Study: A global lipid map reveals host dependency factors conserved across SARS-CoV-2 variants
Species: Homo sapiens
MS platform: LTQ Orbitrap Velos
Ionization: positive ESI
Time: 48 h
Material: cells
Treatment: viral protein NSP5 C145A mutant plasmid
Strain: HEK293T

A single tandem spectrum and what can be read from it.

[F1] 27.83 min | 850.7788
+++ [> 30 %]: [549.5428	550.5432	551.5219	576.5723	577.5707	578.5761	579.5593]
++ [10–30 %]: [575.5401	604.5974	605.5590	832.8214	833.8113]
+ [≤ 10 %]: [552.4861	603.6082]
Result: Tentative composition C53H102NO6+. The selected precursor is its M+2 isotope peak.
